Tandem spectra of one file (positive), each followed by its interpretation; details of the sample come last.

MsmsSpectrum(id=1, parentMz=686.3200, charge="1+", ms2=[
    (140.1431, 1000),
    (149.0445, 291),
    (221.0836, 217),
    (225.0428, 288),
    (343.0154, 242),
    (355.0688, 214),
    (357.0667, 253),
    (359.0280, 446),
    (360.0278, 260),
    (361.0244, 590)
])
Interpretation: By mass alone: 140.1431 C9H18N+. No confident formula. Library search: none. RT 1154 s.

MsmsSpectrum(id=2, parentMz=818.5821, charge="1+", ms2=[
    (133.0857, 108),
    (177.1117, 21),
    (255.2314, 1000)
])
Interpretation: [M+NH4]+ of C40H80O15; probably CCCCCCCCCCCCCC(=O)OCCOCCOCCOCCOCCOCCOCCOCCOCCOCCOCCOCCOCCO or a near isomer. RT 1162 s.
Peaks: 133.0857 C6H13O3+; 255.2314 C16H31O2+
Ranked candidates for C40H80O15 [M+NH4]+: CCCCCCCCCCCCCC(=O)OCCOCCOCCOCCOCCOCCOCCOCCOCCOCCOCCOCCOCCO (0.77); other (0.23)

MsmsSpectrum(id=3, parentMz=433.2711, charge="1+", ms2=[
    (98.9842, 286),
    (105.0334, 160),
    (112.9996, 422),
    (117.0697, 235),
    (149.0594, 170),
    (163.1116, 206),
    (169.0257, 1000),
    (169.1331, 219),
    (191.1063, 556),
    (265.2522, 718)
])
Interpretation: By mass alone: 117.0697 C9H9+. No confident formula. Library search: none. RT 1162 s.

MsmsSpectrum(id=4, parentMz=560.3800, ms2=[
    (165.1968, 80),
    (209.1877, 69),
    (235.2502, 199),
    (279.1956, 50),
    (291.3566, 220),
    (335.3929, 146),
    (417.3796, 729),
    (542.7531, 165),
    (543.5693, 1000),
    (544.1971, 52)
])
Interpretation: Best ion formula, uncertain: C29H54NO9+. A better scan would help confirm this. Much of the strong signal is not assigned to this ion. RT 1169 s.

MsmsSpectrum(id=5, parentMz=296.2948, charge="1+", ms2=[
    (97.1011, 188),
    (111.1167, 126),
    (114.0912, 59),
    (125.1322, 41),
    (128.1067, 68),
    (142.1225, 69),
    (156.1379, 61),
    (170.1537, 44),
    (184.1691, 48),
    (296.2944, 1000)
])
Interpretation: Likely formula C19H37NO ([M+H]+, ion C19H38NO+). RT 1174 s.
Peaks: 97.1011 C7H13+; 111.1167 C8H15+; 114.0912 C6H12NO+; 125.1322 C9H17+; 128.1067 C7H14NO+; 142.1225 C8H16NO+; 156.1379 C9H18NO+; 170.1537 C10H20NO+; 184.1691 C11H22NO+; 296.2944 precursor

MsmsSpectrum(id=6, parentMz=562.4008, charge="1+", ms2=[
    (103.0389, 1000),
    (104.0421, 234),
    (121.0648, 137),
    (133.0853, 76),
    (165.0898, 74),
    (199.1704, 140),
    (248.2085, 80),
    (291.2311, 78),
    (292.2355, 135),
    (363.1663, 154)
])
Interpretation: By mass alone: 121.0648 C8H9O+, 103.0389 C4H7O3+. No confident formula. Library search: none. RT 1176 s.

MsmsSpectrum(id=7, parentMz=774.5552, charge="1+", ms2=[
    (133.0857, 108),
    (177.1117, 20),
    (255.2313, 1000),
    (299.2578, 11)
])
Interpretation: Tentatively CCCCCCCCCCCCCC(=O)OCCOCCOCCOCCOCCOCCOCCOCCOCCOCCOCCOCCO or a related isomer (C38H76O14, [M+NH4]+). RT 1177 s.
Peaks: 133.0857 C6H13O3+; 255.2313 C16H31O2+
Ranked candidates for C38H76O14 [M+NH4]+: CCCCCCCCCCCCCC(=O)OCCOCCOCCOCCOCCOCCOCCOCCOCCOCCOCCOCCO (0.51); other (0.49)

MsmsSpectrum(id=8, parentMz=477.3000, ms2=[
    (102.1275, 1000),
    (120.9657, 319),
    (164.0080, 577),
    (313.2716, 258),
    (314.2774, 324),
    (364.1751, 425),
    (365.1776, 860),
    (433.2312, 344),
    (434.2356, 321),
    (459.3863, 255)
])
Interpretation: By mass alone: 102.1275 C6H16N+. No confident formula. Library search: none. RT 1182 s.

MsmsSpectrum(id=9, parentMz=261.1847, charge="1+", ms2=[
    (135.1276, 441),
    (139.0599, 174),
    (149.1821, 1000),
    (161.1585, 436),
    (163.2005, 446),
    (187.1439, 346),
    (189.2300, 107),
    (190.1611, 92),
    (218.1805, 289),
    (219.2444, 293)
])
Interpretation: Composition C17H25O2+; not identified further. A better scan would help confirm this. Much of the strong signal is not assigned to this ion. RT 1184 s.

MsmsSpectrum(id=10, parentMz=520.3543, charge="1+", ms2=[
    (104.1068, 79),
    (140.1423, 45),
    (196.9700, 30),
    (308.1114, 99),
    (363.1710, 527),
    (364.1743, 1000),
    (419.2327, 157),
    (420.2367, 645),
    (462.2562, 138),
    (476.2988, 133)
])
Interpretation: Best ion formula, uncertain: C30H51NO4P+. A better scan would help confirm this. Much of the strong signal is not assigned to this ion. RT 1187 s.

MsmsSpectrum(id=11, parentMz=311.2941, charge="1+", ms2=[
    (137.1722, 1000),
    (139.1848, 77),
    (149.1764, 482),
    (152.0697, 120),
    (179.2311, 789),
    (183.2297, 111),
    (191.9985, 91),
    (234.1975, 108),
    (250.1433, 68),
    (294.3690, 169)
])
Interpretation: Best ion formula, uncertain: C20H39O2+. Much of the strong signal is not assigned to this ion. RT 1189 s.

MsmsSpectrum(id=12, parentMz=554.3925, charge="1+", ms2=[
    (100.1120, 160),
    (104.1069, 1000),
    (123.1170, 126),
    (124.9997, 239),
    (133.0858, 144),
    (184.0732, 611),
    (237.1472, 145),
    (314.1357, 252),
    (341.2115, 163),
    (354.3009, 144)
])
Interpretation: By mass alone: 123.1170 C9H15+, 104.1069 C5H14NO+, 100.1120 C6H14N+. No confident formula. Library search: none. RT 1196 s.

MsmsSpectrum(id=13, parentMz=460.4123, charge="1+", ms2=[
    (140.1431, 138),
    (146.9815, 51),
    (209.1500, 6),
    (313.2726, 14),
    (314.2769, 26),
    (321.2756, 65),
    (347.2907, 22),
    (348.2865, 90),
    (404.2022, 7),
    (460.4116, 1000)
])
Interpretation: Best ion formula, uncertain: C30H54NO2+. A better scan would help confirm this. RT 1199 s.

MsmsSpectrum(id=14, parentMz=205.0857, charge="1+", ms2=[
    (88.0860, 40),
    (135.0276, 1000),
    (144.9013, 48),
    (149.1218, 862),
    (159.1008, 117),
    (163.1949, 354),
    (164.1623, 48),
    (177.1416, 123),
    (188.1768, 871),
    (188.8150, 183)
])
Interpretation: Composition C12H13O3+; not identified further. A better scan would help confirm this. Much of the strong signal is not assigned to this ion. RT 1200 s.

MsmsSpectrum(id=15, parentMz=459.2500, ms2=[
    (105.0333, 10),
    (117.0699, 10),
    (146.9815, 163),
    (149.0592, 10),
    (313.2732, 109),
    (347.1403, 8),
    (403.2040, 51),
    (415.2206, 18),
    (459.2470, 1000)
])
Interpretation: Tentatively C=COP(=O)(O)OCC(O)COC(=O)CCCCCCCCCCCCCCC or a related isomer (C21H41O7P, [M+Na]+). Likely class: Glycerophospholipids. RT 1201 s.
Peaks: 105.0333 C7H5O+; 117.0699 C9H9+; 146.9815 C2H5NaO4P+; 149.0592 C9H9O2+; 313.2732 C19H37O3+; 415.2206 C19H37NaO6P+ (C2H4O lost); 459.2470 precursor
Ranked candidates for C21H41O7P [M+Na]+: C=COP(=O)(O)OCC(O)COC(=O)CCCCCCCCCCCCCCC (0.25); CCCCCCCCCCCCCCCC(=O)OCC(O)COP1(=O)OCCO1 (in silico) (0.10); other (0.65)

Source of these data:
Organism or sample type: Homo sapiens
Acquired on: LTQ Orbitrap Velos
Preparation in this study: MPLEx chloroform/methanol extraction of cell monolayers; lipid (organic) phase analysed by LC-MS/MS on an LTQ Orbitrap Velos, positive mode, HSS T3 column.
This injection: material: primary human airway epithelial cells; method: lipidomics LC-MS/MS positive mode, HSS T3 column, LTQ Orbitrap Velos; time: 48 h; treatment: icMERS-CoV infection
Project: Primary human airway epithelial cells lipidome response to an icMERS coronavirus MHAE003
